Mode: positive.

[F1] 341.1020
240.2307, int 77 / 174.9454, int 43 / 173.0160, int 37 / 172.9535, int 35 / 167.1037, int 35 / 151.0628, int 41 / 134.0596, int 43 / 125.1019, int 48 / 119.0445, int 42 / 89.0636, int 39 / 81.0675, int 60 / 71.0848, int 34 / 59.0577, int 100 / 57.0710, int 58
By mass alone: 71.0848 C5H11+. No formula scored well. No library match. RT = 252 s

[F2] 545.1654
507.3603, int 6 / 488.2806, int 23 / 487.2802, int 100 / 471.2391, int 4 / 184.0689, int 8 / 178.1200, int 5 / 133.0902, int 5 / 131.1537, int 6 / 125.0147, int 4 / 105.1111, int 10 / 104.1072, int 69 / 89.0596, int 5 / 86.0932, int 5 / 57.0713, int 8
By mass alone: 131.1537 C7H19N2+, 104.1072 C5H14NO+, 89.0596 C4H9O2+. Often a marker: 104.1072 (choline); isomers are possible. No formula scored well. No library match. RT = 264 s

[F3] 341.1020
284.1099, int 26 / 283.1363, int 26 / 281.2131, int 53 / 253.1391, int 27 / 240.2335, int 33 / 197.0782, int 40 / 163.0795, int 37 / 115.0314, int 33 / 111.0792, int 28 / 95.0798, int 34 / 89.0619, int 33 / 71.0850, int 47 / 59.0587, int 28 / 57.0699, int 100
Ion formula probably C19H17O6+. Much of the strong signal is not assigned to this ion. RT = 269 s

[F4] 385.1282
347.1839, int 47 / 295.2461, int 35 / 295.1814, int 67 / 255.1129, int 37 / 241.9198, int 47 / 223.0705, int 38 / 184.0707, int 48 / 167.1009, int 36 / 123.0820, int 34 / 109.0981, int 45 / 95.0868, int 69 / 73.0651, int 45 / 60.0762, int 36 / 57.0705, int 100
By mass alone: 73.0651 C4H9O+, 57.0705 C4H9+. No formula scored well. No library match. RT = 282 s

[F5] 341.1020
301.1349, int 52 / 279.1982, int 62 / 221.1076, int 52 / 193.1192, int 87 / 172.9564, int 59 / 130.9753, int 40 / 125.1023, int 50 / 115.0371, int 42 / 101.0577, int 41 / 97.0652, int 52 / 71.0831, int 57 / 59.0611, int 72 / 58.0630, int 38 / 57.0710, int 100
By mass alone: 97.0652 C6H9O+, 59.0611 C2H7N2+. No formula scored well. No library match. RT = 276 s

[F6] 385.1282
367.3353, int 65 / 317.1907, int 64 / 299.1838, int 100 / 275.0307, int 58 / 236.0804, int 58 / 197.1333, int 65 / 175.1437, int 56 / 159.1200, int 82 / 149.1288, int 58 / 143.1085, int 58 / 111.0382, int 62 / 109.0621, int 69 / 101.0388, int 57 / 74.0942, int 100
Ion formula probably C14H21N6O5S+. The call may need more than this one scan. RT = 261 s

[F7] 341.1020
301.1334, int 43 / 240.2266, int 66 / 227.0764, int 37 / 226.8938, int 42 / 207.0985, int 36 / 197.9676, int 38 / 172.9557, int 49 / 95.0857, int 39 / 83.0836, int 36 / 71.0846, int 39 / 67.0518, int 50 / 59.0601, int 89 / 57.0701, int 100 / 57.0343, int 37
By mass alone: 95.0857 C7H11+, 71.0846 C5H11+, 59.0601 C2H7N2+, 57.0701 C4H9+, 57.0343 C3H5O+. No formula scored well. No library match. RT = 259 s

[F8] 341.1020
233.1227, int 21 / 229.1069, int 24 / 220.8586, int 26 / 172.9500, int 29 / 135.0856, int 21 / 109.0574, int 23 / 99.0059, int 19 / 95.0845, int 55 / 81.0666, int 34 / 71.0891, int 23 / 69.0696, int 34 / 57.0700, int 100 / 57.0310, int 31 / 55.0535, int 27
By mass alone: 95.0845 C7H11+, 69.0696 C5H9+, 57.0700 C4H9+, 55.0535 C4H7+. No formula scored well. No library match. RT = 224 s

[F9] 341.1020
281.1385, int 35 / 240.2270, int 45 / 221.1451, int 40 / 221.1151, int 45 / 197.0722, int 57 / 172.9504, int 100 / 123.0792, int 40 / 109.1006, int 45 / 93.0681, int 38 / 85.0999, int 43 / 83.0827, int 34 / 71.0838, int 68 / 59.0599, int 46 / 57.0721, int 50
By mass alone: 109.1006 C8H13+, 59.0599 C2H7N2+. No formula scored well. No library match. RT = 280 s

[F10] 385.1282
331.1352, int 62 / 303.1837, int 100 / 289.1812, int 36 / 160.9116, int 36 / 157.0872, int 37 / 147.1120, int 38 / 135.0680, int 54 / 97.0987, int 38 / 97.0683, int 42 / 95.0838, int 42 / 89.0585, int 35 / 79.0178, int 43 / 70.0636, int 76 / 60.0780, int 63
By mass alone: 147.1120 C6H15N2O2+, 89.0585 C4H9O2+, 79.0178 C5H3O+. Often a marker: 89.0585 (polyethylene glycol unit); isomers are possible. No formula scored well. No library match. RT = 233 s

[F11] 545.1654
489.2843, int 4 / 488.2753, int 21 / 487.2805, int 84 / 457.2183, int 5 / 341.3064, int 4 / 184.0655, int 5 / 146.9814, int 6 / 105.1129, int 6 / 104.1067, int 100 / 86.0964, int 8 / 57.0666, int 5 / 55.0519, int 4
By mass alone: 104.1067 C5H14NO+, 86.0964 C5H12N+. Often a marker: 104.1067 (choline); isomers are possible. No formula scored well. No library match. RT = 285 s

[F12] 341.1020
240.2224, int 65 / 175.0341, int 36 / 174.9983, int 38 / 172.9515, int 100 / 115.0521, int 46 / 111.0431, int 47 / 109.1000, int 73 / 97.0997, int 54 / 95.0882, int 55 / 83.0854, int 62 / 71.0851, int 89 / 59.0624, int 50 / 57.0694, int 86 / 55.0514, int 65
By mass alone: 83.0854 C6H11+, 71.0851 C5H11+, 57.0694 C4H9+. No formula scored well. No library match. RT = 248 s

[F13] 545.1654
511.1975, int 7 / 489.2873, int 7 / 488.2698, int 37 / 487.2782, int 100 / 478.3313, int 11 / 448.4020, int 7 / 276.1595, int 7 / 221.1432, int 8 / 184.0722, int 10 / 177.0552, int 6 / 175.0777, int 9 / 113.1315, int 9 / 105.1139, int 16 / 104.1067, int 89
By mass alone: 113.1315 C8H17+, 105.1139 C3H13N4+, 104.1067 C5H14NO+. Often a marker: 104.1067 (choline); isomers are possible. No formula scored well. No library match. RT = 243 s

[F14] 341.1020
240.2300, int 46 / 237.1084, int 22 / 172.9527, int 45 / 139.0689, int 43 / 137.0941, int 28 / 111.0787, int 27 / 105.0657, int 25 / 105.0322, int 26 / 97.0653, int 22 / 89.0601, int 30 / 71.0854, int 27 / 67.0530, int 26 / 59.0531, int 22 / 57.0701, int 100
By mass alone: 97.0653 C6H9O+, 89.0601 C4H9O2+, 71.0854 C5H11+, 57.0701 C4H9+. Often a marker: 89.0601 (polyethylene glycol unit); isomers are possible. No formula scored well. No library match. RT = 255 s

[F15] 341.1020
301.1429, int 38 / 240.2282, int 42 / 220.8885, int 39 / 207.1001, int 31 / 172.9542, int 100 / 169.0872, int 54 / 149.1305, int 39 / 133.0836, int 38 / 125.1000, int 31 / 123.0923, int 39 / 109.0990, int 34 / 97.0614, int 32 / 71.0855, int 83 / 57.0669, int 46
By mass alone: 123.0923 C7H11N2+, 71.0855 C5H11+. No formula scored well. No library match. RT = 283 s

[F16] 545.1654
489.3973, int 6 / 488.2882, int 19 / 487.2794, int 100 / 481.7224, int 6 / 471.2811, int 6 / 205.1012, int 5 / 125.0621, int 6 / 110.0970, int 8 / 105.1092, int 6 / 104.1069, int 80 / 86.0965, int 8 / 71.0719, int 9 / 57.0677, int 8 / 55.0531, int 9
By mass alone: 110.0970 C7H12N+, 104.1069 C5H14NO+, 86.0965 C5H12N+, 55.0531 C4H7+. Often a marker: 104.1069 (choline); isomers are possible. No formula scored well. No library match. RT = 260 s

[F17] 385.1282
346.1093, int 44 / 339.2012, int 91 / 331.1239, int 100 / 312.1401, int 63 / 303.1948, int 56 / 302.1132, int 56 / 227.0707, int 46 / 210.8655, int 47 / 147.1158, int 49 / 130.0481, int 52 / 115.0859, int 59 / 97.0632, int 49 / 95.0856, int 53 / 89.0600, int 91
Ion formula probably C21H21O7+. Much of the strong signal is not assigned to this ion. RT = 237 s

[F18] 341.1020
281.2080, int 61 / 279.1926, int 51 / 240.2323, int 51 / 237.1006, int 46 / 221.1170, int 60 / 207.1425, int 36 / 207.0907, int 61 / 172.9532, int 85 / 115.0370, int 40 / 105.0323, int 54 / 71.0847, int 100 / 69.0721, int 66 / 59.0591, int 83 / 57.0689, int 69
By mass alone: 71.0847 C5H11+, 57.0689 C4H9+. No formula scored well. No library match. RT = 273 s

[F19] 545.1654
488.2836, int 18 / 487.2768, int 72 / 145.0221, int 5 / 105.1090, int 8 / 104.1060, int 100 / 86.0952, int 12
By mass alone: 104.1060 C5H14NO+, 86.0952 C5H12N+. Often a marker: 104.1060 (choline); isomers are possible. No formula scored well. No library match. RT = 278 s

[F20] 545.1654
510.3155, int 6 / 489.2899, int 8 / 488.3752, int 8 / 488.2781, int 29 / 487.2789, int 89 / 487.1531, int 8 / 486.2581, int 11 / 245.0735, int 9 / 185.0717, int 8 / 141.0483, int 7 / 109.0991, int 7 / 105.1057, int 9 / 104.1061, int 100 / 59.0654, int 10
By mass alone: 104.1061 C5H14NO+. Often a marker: 104.1061 (choline); isomers are possible. No formula scored well. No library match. RT = 239 s

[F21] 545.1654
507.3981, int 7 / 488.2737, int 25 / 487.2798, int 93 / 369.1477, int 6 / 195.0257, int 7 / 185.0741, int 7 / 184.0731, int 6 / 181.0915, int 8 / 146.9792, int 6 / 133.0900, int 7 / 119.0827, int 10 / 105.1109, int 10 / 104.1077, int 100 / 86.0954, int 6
By mass alone: 86.0954 C5H12N+. No formula scored well. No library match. RT = 253 s

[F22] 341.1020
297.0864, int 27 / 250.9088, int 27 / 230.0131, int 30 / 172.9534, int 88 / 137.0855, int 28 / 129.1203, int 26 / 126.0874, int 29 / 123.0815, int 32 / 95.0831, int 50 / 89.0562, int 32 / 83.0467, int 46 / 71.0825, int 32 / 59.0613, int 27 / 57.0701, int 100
Ion formula probably C19H17O6+. Much of the strong signal is not assigned to this ion. RT = 241 s

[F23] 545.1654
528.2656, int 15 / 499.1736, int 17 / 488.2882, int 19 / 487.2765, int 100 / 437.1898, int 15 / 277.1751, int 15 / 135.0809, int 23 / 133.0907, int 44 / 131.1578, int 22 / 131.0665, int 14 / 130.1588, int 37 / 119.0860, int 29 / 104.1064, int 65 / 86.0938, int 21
By mass alone: 135.0809 C9H11O+, 130.1588 C8H20N+, 119.0860 C9H11+, 104.1064 C5H14NO+. Often a marker: 104.1064 (choline); isomers are possible. No formula scored well. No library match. RT = 225 s

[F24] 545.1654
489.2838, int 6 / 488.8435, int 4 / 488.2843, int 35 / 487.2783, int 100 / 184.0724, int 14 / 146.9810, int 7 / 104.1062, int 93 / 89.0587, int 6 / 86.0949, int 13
By mass alone: 104.1062 C5H14NO+, 89.0587 C4H9O2+. Often a marker: 104.1062 (choline); isomers are possible. No formula scored well. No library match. RT = 281 s

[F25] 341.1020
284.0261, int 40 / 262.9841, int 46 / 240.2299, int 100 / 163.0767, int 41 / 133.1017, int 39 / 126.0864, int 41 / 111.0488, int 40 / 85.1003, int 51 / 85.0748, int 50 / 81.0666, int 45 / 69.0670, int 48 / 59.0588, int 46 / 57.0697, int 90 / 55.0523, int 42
Ion formula probably C19H17O6+. The call may need more than this one scan. Much of the strong signal is not assigned to this ion. RT = 227 s

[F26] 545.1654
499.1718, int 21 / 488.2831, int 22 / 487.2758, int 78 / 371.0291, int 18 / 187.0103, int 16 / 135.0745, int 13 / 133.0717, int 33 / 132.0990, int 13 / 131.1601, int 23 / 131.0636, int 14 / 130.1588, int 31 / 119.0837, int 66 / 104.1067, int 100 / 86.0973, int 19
By mass alone: 130.1588 C8H20N+, 104.1067 C5H14NO+. Often a marker: 104.1067 (choline); isomers are possible. No formula scored well. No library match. RT = 229 s

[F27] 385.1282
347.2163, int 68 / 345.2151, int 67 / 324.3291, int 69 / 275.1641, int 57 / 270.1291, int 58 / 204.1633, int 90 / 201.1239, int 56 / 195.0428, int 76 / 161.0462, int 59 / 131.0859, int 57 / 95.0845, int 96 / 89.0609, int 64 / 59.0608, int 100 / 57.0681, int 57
Ion formula probably C21H21O7+. Much of the strong signal is not assigned to this ion. RT = 275 s

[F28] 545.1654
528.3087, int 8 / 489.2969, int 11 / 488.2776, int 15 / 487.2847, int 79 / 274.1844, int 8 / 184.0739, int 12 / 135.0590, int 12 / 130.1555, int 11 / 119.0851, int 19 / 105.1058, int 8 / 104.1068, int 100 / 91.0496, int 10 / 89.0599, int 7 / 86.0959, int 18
By mass alone: 119.0851 C9H11+, 104.1068 C5H14NO+, 89.0599 C4H9O2+, 86.0959 C5H12N+. Often a marker: 104.1068 (choline); isomers are possible. No formula scored well. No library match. RT = 236 s

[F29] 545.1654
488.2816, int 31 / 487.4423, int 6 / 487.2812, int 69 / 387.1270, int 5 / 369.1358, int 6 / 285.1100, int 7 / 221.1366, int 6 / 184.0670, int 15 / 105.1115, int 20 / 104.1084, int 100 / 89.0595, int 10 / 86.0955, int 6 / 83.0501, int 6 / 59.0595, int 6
By mass alone: 89.0595 C4H9O2+, 86.0955 C5H12N+, 59.0595 C2H7N2+. No formula scored well. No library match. RT = 257 s

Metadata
Organism or sample type: Homo sapiens
Acquired on: 6520 Quadrupole Time-of-Flight LC/MS
Preparation in this study: Curcumin incubated with human liver microsomes in vitro; analysed by LC-QTOF MS on an Agilent 6520.
Study design: In vitro metabolism of curcumin by human liver microsomes, analysed by LC-MS to detect curcumin metabolites.
Sample: treatment: curcumin; material: human liver microsomes; setting: in vitro incubation
Project: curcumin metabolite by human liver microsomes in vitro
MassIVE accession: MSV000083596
